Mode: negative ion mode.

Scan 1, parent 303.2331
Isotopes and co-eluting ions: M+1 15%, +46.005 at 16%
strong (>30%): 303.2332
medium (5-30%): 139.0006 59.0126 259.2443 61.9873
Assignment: Ion formula probably C20H31O2-. Retention 692 s. CE 40.

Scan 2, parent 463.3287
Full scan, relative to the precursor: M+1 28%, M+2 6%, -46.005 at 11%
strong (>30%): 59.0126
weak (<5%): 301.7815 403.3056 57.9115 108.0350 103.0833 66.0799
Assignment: Ion formula probably C24H47O8-. A better scan would help confirm this. Retention 692 s. CE 40.

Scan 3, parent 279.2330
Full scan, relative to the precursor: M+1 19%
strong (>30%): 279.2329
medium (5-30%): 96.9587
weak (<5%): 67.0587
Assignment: Ion formula probably C18H31O2-. A better scan would help confirm this. Retention 692 s. CE 40.

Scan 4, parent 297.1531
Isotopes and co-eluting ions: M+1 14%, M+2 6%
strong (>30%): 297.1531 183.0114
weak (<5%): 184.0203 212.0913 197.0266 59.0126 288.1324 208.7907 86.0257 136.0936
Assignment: Likely metal adduct ion. Retention 692 s. CE 40.

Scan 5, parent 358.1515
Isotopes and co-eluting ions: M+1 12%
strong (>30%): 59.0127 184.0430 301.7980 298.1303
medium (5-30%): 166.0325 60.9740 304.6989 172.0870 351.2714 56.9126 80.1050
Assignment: Ion formula probably C16H24NO8-. Much of the strong signal is not assigned to this ion. Retention 693 s. CE 40.

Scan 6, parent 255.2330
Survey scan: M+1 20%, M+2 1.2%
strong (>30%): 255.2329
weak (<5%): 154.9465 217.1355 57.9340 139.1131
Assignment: Ion formula probably C16H31O2-. A better scan would help confirm this. Retention 693 s. CE 40.

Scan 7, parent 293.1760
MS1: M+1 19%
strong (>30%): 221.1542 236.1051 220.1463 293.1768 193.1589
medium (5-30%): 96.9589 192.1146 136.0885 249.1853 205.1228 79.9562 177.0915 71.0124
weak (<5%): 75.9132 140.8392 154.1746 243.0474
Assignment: Neutral losses: CO2 to 249.1853. Ranked ion formulas (unconfirmed): C17H25O4- (52% of fragment height). Top candidate: [M-H]- of C17H26O4. Under C17H25O4-: main product ions: 249.1853 C16H25O2-, 221.1542 C14H21O2-, 205.1228 C13H17O2-, 193.1589 C13H21O-, 177.0915 C11H13O2-. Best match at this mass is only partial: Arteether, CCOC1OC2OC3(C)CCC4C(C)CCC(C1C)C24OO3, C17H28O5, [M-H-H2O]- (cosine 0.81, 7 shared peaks). Retention 693 s. CE 40.

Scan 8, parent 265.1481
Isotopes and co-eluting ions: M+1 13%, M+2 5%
strong (>30%): 96.9590 [HO4S- loss of C12H24] 265.1481 [C12H25O4S- precursor]
weak (<5%): 79.9563 82.9593 62.0437 142.9357 235.8861 180.0319 259.2096 110.0966
Assignment: Ion formula probably C12H25O4S-. A better scan would help confirm this. Retention 694 s. CE 40.
Candidates for C12H26O4S [M-H]-, with the chance of each: Dodecyl sulfate, CCCCCCCCCCCCOS(=O)(=O)O, p=21% | dodecan-5-yl hydrogen sulfate, CCCCCCCC(CCCC)OS(=O)(=O)O, p=5% | dodecan-6-yl hydrogen sulfate, CCCCCCC(CCCCC)OS(=O)(=O)O, p=4% | 2-methylundecyl hydrogen sulfate, CCCCCCCCCC(C)COS(=O)(=O)O, p=4% | 7-methylundecyl hydrogen sulfate, CCCCC(C)CCCCCCOS(=O)(=O)O, p=4% | something else, p=62%

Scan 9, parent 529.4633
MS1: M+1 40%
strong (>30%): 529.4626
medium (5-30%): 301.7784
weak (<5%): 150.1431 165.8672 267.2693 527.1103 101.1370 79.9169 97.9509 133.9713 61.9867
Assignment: Ion formula probably C35H61O3-. A better scan would help confirm this. Retention 694 s. CE 40.

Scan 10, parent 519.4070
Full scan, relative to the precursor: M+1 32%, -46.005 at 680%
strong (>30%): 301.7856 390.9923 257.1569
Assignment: Ion formula probably C32H55O5-. A better scan would help confirm this. Retention 695 s. CE 40.

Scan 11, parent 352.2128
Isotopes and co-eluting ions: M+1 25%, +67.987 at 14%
strong (>30%): 235.1212 [C13H17NO3-•] 61.9872 98.0237 [C4H4NO2-] 301.7976 99.0808 [C6H11O-] 155.1477
Assignment: Ion formula probably C19H30NO5-. A better scan would help confirm this. Retention 695 s. CE 40.

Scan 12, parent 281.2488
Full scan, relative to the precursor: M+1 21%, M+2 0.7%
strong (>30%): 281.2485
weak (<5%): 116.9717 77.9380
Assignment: Ion formula probably C18H33O2-. A better scan would help confirm this. Retention 695 s. CE 40.

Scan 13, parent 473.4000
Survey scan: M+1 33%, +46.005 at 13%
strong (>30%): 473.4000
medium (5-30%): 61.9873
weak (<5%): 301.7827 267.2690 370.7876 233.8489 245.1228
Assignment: Ion formula probably C31H53O3-. A better scan would help confirm this. Retention 696 s. CE 40.

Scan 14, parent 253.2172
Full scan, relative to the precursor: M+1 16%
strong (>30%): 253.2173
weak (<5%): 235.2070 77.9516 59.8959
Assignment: Ion formula probably C16H29O2-. A better scan would help confirm this. Retention 696 s. CE 40.

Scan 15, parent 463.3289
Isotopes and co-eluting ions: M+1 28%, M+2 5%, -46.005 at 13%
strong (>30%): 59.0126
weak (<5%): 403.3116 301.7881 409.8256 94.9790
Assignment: Ion formula probably C24H47O8-. A better scan would help confirm this. Retention 696 s. CE 40.

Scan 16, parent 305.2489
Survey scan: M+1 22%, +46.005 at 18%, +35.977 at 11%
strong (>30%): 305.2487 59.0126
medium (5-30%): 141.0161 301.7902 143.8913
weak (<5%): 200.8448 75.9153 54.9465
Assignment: Ion formula probably C20H33O2-. Retention 696 s. CE 40.

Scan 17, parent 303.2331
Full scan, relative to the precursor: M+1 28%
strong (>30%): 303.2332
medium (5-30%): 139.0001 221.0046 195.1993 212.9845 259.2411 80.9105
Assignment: Ion formula probably C20H31O2-. A better scan would help confirm this. Retention 697 s. CE 40.

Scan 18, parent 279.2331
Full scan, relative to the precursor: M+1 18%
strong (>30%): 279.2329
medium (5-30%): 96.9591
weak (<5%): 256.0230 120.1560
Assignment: Ion formula probably C18H31O2-. A better scan would help confirm this. Retention 697 s. CE 40.

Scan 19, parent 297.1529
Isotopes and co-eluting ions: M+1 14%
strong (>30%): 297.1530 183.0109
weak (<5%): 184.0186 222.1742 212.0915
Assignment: Likely metal adduct ion. Retention 697 s. CE 40.

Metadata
Species: Homo sapiens; Rickettsia parkeri
Mass spectrometer: Thermo Q Exactive HF hybrid Orbitrap
Run details: treatment: Rickettsia parkeri infection; strain: A549; time: 4 days; material: A549 cells
Study: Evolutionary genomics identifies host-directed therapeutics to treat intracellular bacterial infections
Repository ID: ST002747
